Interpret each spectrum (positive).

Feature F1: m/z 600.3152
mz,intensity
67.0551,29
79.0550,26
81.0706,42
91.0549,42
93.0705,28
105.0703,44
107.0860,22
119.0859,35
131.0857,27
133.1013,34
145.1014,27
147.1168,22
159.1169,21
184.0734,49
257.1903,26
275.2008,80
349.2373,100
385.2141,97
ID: By mass alone: 159.1169 C12H15+, 147.1168 C11H15+, 145.1014 C11H13+, 133.1013 C10H13+, 131.0857 C10H11+, 119.0859 C9H11+, 107.0860 C8H11+, 105.0703 C8H9+, 93.0705 C7H9+, 91.0549 C7H7+, 81.0706 C6H9+. Formula: undetermined. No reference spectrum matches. Collision energy 27.5.

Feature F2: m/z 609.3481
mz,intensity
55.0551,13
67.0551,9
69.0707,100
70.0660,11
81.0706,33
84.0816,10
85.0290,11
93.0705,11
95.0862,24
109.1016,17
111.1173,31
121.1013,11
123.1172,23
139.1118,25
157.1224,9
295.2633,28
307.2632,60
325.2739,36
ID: By mass alone: 157.1224 C9H17O2+, 139.1118 C9H15O+, 123.1172 C9H15+, 121.1013 C9H13+, 111.1173 C8H15+, 109.1016 C8H13+, 95.0862 C7H11+, 93.0705 C7H9+, 85.0290 C4H5O2+, 81.0706 C6H9+. Formula: undetermined. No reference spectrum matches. Collision energy 27.5.

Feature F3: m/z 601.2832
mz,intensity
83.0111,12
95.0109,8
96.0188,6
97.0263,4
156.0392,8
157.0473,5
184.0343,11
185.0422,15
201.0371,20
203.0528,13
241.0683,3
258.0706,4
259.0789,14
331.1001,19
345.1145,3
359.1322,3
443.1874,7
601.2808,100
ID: Formula: undetermined. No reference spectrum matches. Collision energy 27.5.

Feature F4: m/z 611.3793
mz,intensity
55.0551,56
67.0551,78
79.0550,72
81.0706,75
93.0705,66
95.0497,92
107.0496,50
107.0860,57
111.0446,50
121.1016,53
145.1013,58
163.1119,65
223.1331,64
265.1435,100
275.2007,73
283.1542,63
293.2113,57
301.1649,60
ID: Tentative composition C33H55O10+. (p = 0.89). Collision energy 27.5.
Fragment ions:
- 301.1649 C15H25O6+
- 293.2113 C18H29O3+
- 283.1542 C15H23O5+
- 275.2007 C18H27O2+
- 265.1435 C15H21O4+
- 223.1331 C13H19O3+
- 163.1119 C11H15O+
- 145.1013 C11H13+
- 121.1016 C9H13+
- 111.0446 C6H7O2+
- 107.0860 C8H11+
- 107.0496 C7H7O+
- 95.0497 C6H7O+
- 93.0705 C7H9+
- 81.0706 C6H9+
- 79.0550 C6H7+
- 67.0551 C5H7+
- 55.0551 C4H7+

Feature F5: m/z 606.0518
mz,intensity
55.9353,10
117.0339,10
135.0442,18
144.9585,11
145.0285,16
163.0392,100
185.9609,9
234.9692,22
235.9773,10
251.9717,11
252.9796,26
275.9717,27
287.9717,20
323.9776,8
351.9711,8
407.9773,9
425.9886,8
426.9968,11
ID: Reads as inorganic or metal-containing ion. (p = 0.65). Collision energy 27.5.

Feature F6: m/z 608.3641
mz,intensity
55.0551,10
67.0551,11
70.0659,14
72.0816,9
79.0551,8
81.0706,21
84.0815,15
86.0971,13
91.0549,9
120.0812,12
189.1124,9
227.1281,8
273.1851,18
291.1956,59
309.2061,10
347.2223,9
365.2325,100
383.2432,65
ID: By mass alone: 120.0812 C8H10N+, 91.0549 C7H7+, 86.0971 C5H12N+, 81.0706 C6H9+. Formula: undetermined. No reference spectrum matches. Collision energy 27.5.

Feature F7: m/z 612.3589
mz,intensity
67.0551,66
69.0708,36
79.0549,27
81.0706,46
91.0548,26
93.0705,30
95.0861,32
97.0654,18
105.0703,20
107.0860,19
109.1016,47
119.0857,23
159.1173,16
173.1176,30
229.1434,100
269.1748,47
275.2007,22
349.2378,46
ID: By mass alone: 173.1176 C9H17O3+, 159.1173 C12H15+, 119.0857 C9H11+, 109.1016 C8H13+, 107.0860 C8H11+, 105.0703 C8H9+, 97.0654 C6H9O+, 95.0861 C7H11+, 93.0705 C7H9+, 91.0548 C7H7+, 81.0706 C6H9+, 79.0549 C6H7+. Formula: undetermined. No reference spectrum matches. Collision energy 27.5.

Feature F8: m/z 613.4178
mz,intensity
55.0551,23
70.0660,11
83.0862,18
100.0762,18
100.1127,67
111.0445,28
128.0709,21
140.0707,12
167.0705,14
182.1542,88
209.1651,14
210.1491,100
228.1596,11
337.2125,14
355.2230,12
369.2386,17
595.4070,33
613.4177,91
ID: C31H57N4O8+; most likely C31H56N4O8 as [M+H]+. No structure assigned. Likely class: Fatty Acyls. (p = 0.88). Collision energy 27.5.
Fragment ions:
- 613.4177 C31H57N4O8+ precursor
- 595.4070 C31H55N4O7+ (loss of H2O)
- 369.2386 C19H33N2O5+
- 355.2230 C18H31N2O5+
- 337.2125 C18H29N2O4+
- 228.1596 C12H22NO3+
- 210.1491 C12H20NO2+
- 209.1651 C12H21N2O+
- 182.1542 C11H20NO+
- 167.0705 C9H11O3+
- 140.0707 C7H10NO2+
- 128.0709 C6H10NO2+
- 111.0445 C6H7O2+
- 100.1127 C6H14N+
- 100.0762 C5H10NO+
- 83.0862 C6H11+
- 70.0660 C4H8N+
- 55.0551 C4H7+

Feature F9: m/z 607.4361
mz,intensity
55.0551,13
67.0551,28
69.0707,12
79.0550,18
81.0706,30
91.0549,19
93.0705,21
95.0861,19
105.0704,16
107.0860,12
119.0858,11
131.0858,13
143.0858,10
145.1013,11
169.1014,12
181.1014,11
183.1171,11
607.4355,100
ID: By mass alone: 169.1014 C13H13+, 145.1013 C11H13+, 143.0858 C11H11+, 131.0858 C10H11+, 119.0858 C9H11+, 107.0860 C8H11+, 105.0704 C8H9+, 95.0861 C7H11+, 93.0705 C7H9+, 91.0549 C7H7+, 81.0706 C6H9+. Formula: undetermined. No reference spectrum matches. Collision energy 27.5.

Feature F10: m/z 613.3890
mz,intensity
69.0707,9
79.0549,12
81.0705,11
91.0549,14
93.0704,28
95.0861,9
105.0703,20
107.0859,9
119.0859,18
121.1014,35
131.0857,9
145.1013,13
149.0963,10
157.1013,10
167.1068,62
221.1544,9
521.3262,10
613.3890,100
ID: Tentative composition C40H53O5+. (p = 0.72). Collision energy 27.5.
Fragment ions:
- 613.3890 C40H53O5+ precursor
- 521.3262 C33H45O5+ (loss of C7H8)
- 221.1544 C14H21O2+
- 167.1068 C10H15O2+
- 157.1013 C12H13+
- 149.0963 C10H13O+
- 145.1013 C11H13+
- 131.0857 C10H11+
- 121.1014 C9H13+
- 119.0859 C9H11+
- 107.0859 C8H11+
- 105.0703 C8H9+
- 95.0861 C7H11+
- 93.0704 C7H9+
- 91.0549 C7H7+
- 81.0705 C6H9+
- 79.0549 C6H7+
- 69.0707 C5H9+

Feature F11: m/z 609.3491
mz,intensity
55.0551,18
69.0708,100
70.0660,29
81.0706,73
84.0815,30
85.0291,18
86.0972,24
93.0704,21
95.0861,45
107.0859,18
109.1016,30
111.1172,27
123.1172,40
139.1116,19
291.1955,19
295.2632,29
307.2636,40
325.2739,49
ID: By mass alone: 139.1116 C9H15O+, 123.1172 C9H15+, 111.1172 C8H15+, 109.1016 C8H13+, 107.0859 C8H11+, 95.0861 C7H11+, 93.0704 C7H9+, 86.0972 C5H12N+, 85.0291 C4H5O2+, 84.0815 C5H10N+. Formula: undetermined. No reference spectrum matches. Collision energy 27.5.

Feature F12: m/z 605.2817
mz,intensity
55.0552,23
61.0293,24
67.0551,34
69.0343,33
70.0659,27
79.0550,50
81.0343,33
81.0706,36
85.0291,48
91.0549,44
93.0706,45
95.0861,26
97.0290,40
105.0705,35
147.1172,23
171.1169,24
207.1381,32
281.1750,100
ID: Candidate ion formulas, none certain: C35H39F2N2O5+ 0.79. If right, neutral C35H38F2N2O5, [M+H]+. Under C35H39F2N2O5+: fragments: 281.1750 C16H25O4+, 207.1381 C13H19O2+, 171.1169 C13H15+, 147.1172 C11H15+, 95.0861 C7H11+, 85.0291 C4H5O2+, 81.0706 C6H9+, 70.0659 C4H8N+, 69.0343 C4H5O+, 67.0551 C5H7+, 61.0293 C2H5O2+, 55.0552 C4H7+. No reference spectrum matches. Collision energy 27.5.

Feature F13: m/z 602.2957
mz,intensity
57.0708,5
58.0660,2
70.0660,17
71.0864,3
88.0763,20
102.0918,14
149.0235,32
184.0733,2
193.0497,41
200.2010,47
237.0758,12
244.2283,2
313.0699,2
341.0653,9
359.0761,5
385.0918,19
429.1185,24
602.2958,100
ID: Candidate ion formulas, none certain: C32H44NO10+ 0.87. If right, neutral C32H43NO10, [M+H]+. Under C32H44NO10+: fragments: 429.1185 C22H21O9+, 385.0918 C20H17O8+, 359.0761 C18H15O8+, 341.0653 C18H13O7+, 237.0758 C12H13O5+, 200.2010 C12H26NO+, 193.0497 C10H9O4+, 149.0235 C8H5O3+, 102.0918 C5H12NO+, 88.0763 C4H10NO+, 71.0864 C5H11+, 70.0660 C4H8N+, 57.0708 C4H9+. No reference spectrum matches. Collision energy 27.5.

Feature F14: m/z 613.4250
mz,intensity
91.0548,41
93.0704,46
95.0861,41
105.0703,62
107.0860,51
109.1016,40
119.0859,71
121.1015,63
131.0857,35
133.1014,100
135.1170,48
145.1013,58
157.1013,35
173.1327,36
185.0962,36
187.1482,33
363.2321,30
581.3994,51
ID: Tentative composition C41H57O4+. (p = 0.72). Collision energy 27.5.
Fragment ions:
- 581.3994 C40H53O3+ (loss of CH4O)
- 363.2321 C25H31O2+
- 187.1482 C14H19+
- 185.0962 C13H13O+
- 173.1327 C13H17+
- 157.1013 C12H13+
- 145.1013 C11H13+
- 135.1170 C10H15+
- 133.1014 C10H13+
- 131.0857 C10H11+
- 121.1015 C9H13+
- 119.0859 C9H11+
- 109.1016 C8H13+
- 107.0860 C8H11+
- 105.0703 C8H9+
- 95.0861 C7H11+
- 93.0704 C7H9+
- 91.0548 C7H7+

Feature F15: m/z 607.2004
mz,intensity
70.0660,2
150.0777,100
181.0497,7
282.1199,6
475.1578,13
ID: Precursor loses C5H8O4 to 475.1578. By mass alone: 150.0777 C6H8N5+. Formula: undetermined. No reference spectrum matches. Collision energy 27.5.

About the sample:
Organism listed for the study: Begonia cucullata
MS platform: Q Exactive
Data set: Reference metabolome of Begonia cucullata, several tissues, redundant spectra removed
